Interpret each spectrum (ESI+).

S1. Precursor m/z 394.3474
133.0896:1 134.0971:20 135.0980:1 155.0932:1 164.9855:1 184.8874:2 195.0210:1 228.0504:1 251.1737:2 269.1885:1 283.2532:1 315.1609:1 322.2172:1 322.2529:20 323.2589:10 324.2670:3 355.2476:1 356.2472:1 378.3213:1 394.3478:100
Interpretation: Likely DODPA, CC(C)(C)CC(C)(C)c1ccc(Nc2ccc(C(C)(C)CC(C)(C)C)cc2)cc1 or a close isomer (C28H43N, [M+H]+). Class: Benzene and substituted derivatives. A better scan would help confirm this. RT 9.7 min.
Structure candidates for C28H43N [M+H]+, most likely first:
DODPA, CC(C)(C)CC(C)(C)c1ccc(Nc2ccc(C(C)(C)CC(C)(C)C)cc2)cc1 0.43
CCCCCC(C)(C)c1ccc(Nc2ccc(C(C)(C)CCCCC)cc2)cc1 0.09
CCCC(C)C(C)(C)c1ccc(Nc2ccc(C(C)(C)C(C)CCC)cc2)cc1 0.03
not listed 0.45
Peaks:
134.0971 = C9H12N+
322.2529 = C23H32N+ (loss of C5H12)
323.2589 = C23H33N+•
324.2670 = C23H34N+ (loss of C5H10)
394.3478 = precursor

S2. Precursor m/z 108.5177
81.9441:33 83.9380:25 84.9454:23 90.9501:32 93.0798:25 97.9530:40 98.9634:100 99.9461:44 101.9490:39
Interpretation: Likely inorganic or metal-containing ion. A better scan would help confirm this. RT 12.2 min.

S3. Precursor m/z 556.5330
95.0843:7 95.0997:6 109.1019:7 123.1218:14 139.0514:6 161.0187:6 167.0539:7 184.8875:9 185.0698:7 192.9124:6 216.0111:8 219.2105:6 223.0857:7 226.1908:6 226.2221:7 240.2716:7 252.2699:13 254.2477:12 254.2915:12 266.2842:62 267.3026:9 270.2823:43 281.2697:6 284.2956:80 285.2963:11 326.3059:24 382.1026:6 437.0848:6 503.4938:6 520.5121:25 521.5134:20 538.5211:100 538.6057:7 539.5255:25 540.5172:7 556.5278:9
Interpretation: Tentative composition C34H70NO4+. RT 10.0 min.
Peaks:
109.1019 = C8H13+
219.2105 = C16H27+
252.2699 = C17H34N+
254.2477 = C16H32NO+
266.2842 = C18H36N+
284.2956 = C18H38NO+
326.3059 = C20H40NO2+
538.5211 = C34H68NO3+ (loss of H2O)
556.5278 = precursor

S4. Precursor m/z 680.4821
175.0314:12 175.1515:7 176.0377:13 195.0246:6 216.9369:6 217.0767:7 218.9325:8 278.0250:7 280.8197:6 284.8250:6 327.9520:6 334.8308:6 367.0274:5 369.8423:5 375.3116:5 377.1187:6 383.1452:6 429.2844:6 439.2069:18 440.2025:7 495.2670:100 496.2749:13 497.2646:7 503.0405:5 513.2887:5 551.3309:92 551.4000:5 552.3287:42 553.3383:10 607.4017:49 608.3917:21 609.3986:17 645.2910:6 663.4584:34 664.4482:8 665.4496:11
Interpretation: [M+NH4]+ of C42H63O4P, probably Tris(2,4-di-tert-butylphenyl)phosphate, CC(C)(C)c1ccc(OP(=O)(Oc2ccc(C(C)(C)C)cc2C(C)(C)C)Oc2ccc(C(C)(C)C)cc2C(C)(C)C)c(C(C)(C)C)c1. Class: Organic phosphoric acids and derivatives. RT 10.8 min.
Structure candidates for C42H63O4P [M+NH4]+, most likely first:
Tris(2,4-di-tert-butylphenyl)phosphate, CC(C)(C)c1ccc(OP(=O)(Oc2ccc(C(C)(C)C)cc2C(C)(C)C)Oc2ccc(C(C)(C)C)cc2C(C)(C)C)c(C(C)(C)C)c1 0.77
not listed 0.23
Peaks:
495.2670 = C30H40O4P+
496.2749 = C30H41O4P+•
551.3309 = C34H48O4P+
664.4482 = C41H63NO4P+ (loss of CH4)

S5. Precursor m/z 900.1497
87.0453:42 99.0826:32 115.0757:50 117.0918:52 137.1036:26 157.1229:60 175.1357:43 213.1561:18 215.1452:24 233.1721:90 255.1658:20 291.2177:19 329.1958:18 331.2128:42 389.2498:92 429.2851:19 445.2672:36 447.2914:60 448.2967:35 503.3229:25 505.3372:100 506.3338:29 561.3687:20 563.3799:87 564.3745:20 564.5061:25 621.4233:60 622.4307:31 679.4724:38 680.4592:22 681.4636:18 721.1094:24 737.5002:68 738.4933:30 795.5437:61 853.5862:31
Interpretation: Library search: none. Formula: undetermined. Fragments with one fitting formula: 157.1229 C9H17O2+, 117.0918 C6H13O2+, 115.0757 C6H11O2+. RT 9.8 min.

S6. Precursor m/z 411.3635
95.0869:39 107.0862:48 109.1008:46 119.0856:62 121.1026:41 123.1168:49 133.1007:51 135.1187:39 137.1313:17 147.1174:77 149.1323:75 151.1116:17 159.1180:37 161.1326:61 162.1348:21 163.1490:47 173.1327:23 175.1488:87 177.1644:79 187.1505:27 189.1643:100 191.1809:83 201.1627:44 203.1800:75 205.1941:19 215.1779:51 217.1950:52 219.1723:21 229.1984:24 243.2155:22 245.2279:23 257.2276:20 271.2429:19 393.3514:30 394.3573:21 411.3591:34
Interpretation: Ion C29H47O+, likely [M+H]+ of C29H46O; structure open. Class: Prenol lipids. RT 8.2 min.
Structure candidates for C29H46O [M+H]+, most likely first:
CC1(C)CCC2CCC3(C)C(=CCC4C5(C)CCC(=O)C(C)(C)C5CCC43C)C2C1 0.29
CC1CCC2(C)CCC3(C)C(=CCC4C5(C)CCC(=O)C(C)C5CCC43C)C2C1C 0.03
not listed 0.68
Peaks:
107.0862 = C8H11+
109.1008 = C8H13+
119.0856 = C9H11+
123.1168 = C9H15+
133.1007 = C10H13+
147.1174 = C11H15+
149.1323 = C11H17+
151.1116 = C10H15O+
161.1326 = C12H17+
163.1490 = C12H19+
173.1327 = C13H17+
175.1488 = C13H19+
177.1644 = C13H21+
189.1643 = C14H21+
201.1627 = C15H21+
203.1800 = C15H23+
205.1941 = C15H25+
217.1950 = C16H25+
257.2276 = C19H29+
271.2429 = C20H31+
393.3514 = C29H45+ (loss of H2O)
394.3573 = C29H46+•
411.3591 = precursor

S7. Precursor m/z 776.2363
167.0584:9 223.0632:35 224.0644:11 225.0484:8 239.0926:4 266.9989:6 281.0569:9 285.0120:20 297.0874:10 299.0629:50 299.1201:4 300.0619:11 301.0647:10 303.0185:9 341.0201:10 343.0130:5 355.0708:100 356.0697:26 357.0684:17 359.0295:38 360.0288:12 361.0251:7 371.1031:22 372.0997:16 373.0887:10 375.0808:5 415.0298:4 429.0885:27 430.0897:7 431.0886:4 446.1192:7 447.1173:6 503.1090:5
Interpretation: Likely siloxane background ion. RT 9.7 min.

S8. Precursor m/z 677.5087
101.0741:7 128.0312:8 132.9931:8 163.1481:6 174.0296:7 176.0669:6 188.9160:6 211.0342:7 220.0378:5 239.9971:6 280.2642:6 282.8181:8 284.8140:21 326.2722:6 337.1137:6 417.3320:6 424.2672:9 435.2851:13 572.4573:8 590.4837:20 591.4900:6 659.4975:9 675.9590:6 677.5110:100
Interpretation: Ion C37H70N2NaO7+, likely [M+Na]+ of C37H70N2O7; structure open. Class: Carboxylic acids and derivatives. A better scan would help confirm this. RT 10.0 min.
Structure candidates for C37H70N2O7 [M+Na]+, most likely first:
CC(C)CCCCCCCCCCCC(=O)OC(CCCCCCCCCCCC(C)C)CC(=O)NCC(=O)NC(CO)C(=O)O 0.39
NAGlySer 15:0/17:0, CCCCCCCCCCCCCCC(=O)OC(CCCCCCCC)CCCCCCCC(=O)NCC(=O)NC(CO)C(=O)O 0.06
CCCC(C)CCCCCCCCCC(CC(=O)NCC(=O)NC(CO)C(=O)O)OC(=O)CCCCCCCCCCCC(C)C 0.04
not listed 0.51
Peaks:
128.0312 = C3H7NNaO3+
163.1481 = C12H19+
211.0342 = C8H7N2O5+
280.2642 = C18H34NO+
326.2722 = C22H34N2+•
435.2851 = C22H40N2NaO5+
572.4573 = C35H60N2O4+•
659.4975 = C37H68N2NaO6+ (loss of H2O)
677.5110 = precursor

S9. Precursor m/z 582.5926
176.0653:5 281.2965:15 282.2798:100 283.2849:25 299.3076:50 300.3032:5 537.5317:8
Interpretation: [M+NH4]+ of C36H72N2O2; a weak lead is N-[2-(hexadecanoylamino)ethyl]octadecanamide, CCCCCCCCCCCCCCCCCC(=O)NCCNC(=O)CCCCCCCCCCCCCCC or something close to it. A better scan would help confirm this. RT 11.2 min.
Structure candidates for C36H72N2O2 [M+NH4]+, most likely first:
N-[2-(hexadecanoylamino)ethyl]octadecanamide, CCCCCCCCCCCCCCCCCC(=O)NCCNC(=O)CCCCCCCCCCCCCCC 0.67
not listed 0.33
Peaks:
281.2965 = C18H37N2+
282.2798 = C18H36NO+

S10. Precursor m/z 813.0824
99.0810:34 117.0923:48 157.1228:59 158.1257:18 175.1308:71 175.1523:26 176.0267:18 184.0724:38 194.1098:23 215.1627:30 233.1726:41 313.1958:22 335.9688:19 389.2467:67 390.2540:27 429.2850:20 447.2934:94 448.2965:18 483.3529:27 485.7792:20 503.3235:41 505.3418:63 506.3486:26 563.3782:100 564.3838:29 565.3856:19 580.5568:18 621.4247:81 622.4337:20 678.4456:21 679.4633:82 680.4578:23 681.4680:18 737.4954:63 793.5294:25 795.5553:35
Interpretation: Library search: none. Formula: undetermined. Fragments with one fitting formula: 157.1228 C9H17O2+, 99.0810 C6H11O+. RT 9.3 min.

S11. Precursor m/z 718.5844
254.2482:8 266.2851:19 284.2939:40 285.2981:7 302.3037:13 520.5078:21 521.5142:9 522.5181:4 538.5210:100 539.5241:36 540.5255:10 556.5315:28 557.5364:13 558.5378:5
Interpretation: Probably HexCer 34:0;O3, C40H79NO9, as [M+H]+. RT 9.3 min.
Peaks:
254.2482 = C16H32NO+
266.2851 = C18H36N+
284.2939 = C18H38NO+
302.3037 = C18H40NO2+
520.5078 = C34H66NO2+
538.5210 = C34H68NO3+
556.5315 = C34H70NO4+

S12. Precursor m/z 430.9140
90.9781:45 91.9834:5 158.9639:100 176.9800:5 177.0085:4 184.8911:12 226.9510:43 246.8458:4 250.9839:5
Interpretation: Probably not a sample metabolite as such: salt cluster ion, C6H6O12Na7+. RT 12.1 min.

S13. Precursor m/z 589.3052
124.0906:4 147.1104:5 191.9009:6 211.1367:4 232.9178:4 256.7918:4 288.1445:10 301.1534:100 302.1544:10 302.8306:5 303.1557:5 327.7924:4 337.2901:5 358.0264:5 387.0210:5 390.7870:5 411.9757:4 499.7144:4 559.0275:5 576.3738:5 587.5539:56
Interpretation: Tentative composition C33H41N4O6+. A better scan would help confirm this. RT 9.0 min.
Structure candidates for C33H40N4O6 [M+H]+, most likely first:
CCC1=C(C)C(=Cc2[nH]c(Cc3[nH]c(C=C4NC(=O)C(CC)=C4C)c(C)c3CCC(=O)O)c(CCC(=O)O)c2C)NC1=O 0.16
CCC1=C(C)C(=Cc2[nH]c(Cc3[nH]c(C=C4NC(=O)C(C)=C4CC)c(C)c3CCC(=O)O)c(CCC(=O)O)c2C)NC1=O 0.12
CCC1=C(C)C(=O)N=C1Cc1[nH]c(Cc2[nH]c(CC3=NC(=O)C(C)=C3CC)c(C)c2CCC(=O)O)c(CCC(=O)O)c1C 0.04
not listed 0.68
Peaks:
288.1445 = C13H22NO6+
301.1534 = C17H21N2O3+
337.2901 = C25H37+

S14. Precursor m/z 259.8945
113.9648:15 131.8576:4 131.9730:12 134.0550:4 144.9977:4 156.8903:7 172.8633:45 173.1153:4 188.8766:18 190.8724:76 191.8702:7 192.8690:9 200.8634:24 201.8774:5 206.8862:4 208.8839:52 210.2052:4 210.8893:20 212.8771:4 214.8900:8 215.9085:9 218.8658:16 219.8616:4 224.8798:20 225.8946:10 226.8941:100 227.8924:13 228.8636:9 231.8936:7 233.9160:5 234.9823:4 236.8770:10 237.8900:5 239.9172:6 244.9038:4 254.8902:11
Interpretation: Likely inorganic or metal-containing ion. RT 12.3 min.

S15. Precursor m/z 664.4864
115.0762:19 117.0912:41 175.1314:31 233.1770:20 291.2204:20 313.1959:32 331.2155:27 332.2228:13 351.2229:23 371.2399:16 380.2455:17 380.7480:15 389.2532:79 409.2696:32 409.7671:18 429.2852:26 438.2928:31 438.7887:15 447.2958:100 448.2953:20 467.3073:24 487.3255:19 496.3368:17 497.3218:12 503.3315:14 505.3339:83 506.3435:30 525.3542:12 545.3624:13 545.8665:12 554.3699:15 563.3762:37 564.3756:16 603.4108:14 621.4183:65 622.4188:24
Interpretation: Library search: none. Formula: undetermined. Fragments with one fitting formula: 117.0912 C6H13O2+, 115.0762 C6H11O2+. RT 10.3 min.

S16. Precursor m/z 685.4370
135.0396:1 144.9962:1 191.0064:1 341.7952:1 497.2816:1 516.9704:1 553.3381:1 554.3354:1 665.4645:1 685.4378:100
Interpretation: Tentative composition C42H63NaO4P+. A better scan would help confirm this. RT 10.8 min.

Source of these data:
Species: Mus musculus
Instrument: impact
Study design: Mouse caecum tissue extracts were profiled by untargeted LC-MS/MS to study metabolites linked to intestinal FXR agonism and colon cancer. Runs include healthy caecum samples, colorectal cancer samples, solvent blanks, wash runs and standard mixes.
Material: caecum tissue
Health: healthy
Method: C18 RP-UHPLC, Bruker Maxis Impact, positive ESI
Extract: methanol-water (1:1)
Title: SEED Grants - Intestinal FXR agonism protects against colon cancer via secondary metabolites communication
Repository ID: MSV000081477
